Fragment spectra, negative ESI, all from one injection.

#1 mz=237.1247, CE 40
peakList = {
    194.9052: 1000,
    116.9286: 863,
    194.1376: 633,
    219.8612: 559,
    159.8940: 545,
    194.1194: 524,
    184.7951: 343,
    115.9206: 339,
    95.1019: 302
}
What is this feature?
Mass differences fit HNCO to 194.1194. Ion C12H17N2O3-, likely [M-H]- of C12H18N2O3; structure open. Some main peaks are unassigned, so the spectrum may be mixed. Eluted at 1309 s.

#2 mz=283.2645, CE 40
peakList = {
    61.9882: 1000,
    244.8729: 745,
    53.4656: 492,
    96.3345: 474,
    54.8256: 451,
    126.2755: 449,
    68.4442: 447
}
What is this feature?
Best ion formula, uncertain: C18H35O2-. This scan alone may not settle the call. Some main peaks are unassigned, so the spectrum may be mixed. Eluted at 1310 s.

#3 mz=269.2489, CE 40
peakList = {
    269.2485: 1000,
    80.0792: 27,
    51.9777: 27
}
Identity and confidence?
Best ion formula, uncertain: C17H33O2-. This scan alone may not settle the call. Eluted at 1310 s.

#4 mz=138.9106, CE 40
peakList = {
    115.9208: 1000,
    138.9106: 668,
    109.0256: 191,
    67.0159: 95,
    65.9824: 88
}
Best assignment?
Reads as inorganic or metal-containing ion. (p = 0.65) The spectrum may be mixed. Eluted at 1310 s.

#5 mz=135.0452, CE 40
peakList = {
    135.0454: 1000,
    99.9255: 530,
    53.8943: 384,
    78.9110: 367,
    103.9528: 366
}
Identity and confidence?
Best ion formula, uncertain: C8H7O2-. The spectrum may be mixed. Eluted at 1310 s.

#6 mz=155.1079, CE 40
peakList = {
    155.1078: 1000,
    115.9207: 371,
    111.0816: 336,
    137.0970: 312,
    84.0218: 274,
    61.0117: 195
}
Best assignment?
Mass differences fit H2O to 137.0970. Assigned ions: 137.0970 C9H13O-, 111.0816 C7H11O-. Ion C9H15O2-, likely [M-H]- of C9H16O2; structure open. (p = 0.83) The spectrum may be mixed. Eluted at 1311 s.

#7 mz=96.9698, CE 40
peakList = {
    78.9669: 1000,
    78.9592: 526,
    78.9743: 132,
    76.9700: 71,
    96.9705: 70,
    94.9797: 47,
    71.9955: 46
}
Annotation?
Reads as inorganic or metal-containing ion. (p = 0.80). Eluted at 1311 s.

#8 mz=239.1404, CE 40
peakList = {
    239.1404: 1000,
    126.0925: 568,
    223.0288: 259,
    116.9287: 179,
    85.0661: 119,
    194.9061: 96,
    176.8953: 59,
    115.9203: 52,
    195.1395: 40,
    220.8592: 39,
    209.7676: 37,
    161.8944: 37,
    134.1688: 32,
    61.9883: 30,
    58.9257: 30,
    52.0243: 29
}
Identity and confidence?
Best ion formula, uncertain: C12H19N2O3-. (p = 0.62). Eluted at 1312 s.

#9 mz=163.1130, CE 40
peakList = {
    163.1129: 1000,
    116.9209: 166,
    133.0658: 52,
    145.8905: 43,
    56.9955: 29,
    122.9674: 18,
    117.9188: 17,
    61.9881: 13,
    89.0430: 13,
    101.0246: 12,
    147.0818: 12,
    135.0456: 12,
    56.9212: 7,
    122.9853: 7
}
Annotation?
Fragment formulas: 147.0818 C10H11O-, 133.0658 C9H9O-. Ion C11H15O-, likely [M-H]- of C11H16O; structure open. Eluted at 1312 s.

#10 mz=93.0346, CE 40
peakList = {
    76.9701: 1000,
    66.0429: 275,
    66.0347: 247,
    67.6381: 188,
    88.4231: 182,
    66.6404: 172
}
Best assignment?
Best ion formula, uncertain: C6H5O-. Some main peaks are unassigned, so the spectrum may be mixed. Eluted at 1314 s.

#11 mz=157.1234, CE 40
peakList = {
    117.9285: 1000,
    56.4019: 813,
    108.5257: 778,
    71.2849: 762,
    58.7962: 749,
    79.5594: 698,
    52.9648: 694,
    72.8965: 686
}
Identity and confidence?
Best ion formula, uncertain: C9H17O2-. Some main peaks are unassigned, so the spectrum may be mixed. Eluted at 1315 s.

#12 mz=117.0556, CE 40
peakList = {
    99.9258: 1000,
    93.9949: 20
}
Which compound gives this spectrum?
Best ion formula, uncertain: C5H9O3-. The spectrum may be mixed. Eluted at 1315 s.

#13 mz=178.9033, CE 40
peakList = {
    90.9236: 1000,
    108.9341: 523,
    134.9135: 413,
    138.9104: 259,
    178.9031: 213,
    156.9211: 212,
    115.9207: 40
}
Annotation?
Reads as inorganic or metal-containing ion. (p = 0.80). Eluted at 1316 s.

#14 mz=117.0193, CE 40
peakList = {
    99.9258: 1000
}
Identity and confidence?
Best ion formula, uncertain: C4H5O4-. The spectrum may be mixed. Eluted at 1317 s.

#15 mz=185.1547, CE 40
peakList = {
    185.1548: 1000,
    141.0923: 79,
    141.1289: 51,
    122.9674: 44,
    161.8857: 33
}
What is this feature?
Peaks explained: 141.1289 C9H17O-, 141.0923 C8H13O2-. Ion C11H21O2-, likely [M-H]- of C11H22O2; structure open. (p = 0.84). Eluted at 1318 s.

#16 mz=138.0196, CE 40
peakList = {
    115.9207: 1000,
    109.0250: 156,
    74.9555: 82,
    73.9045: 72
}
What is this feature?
Best ion formula, uncertain: C6H4NO3-. Some main peaks are unassigned, so the spectrum may be mixed. Eluted at 1318 s.

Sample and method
Instrument: Thermo Q Exactive HF-X Orbitrap
Preparation in this study: Serum extracted with 10 volumes ice-cold 80% methanol with 13C6-hippuric acid internal standard; HILIC (SeQuant ZIC-pHILIC) LC-MS on Q Exactive HF-X, full MS with polarity switching; pooled QC with data-dependent MS/MS.
Method: negative ion data-dependent MS/MS
Run type: pooled QC
This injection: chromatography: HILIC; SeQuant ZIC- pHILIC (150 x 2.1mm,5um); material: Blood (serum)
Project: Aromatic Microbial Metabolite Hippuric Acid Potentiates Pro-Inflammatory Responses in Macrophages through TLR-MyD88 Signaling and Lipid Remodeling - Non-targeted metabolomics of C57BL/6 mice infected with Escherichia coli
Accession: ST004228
